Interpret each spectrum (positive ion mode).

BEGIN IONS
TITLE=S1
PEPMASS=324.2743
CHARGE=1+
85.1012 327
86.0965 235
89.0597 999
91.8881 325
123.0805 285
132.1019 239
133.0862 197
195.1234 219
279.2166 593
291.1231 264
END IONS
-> Best ion formula, uncertain: C16H38NO5+. Class: Organooxygen compounds. Confidence 0.70. RT 4.0 min.
Peak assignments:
85.1012 C6H13+
89.0597 C4H9O2+
123.0805 C8H11O+
133.0862 C6H13O3+
195.1234 C8H19O5+
279.2166 C14H31O5+ (C2H7N lost)

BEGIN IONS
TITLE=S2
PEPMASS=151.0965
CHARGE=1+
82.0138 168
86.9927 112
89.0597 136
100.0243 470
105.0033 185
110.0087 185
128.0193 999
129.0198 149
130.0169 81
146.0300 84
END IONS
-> Composition C6H15O4+; not identified further. Some main peaks are unassigned, so the spectrum may be mixed. RT 3.9 min.

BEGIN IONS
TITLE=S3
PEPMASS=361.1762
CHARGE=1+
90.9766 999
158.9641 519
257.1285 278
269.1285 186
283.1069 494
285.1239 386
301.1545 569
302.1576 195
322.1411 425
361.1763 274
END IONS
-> Mass differences fit C2H4O2 to 301.1545. RT 4.0 min.

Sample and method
Species: Homo sapiens
MS platform: Q Exactive
Sample: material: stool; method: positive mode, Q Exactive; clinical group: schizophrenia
Data set: Schizophrenia and aging study
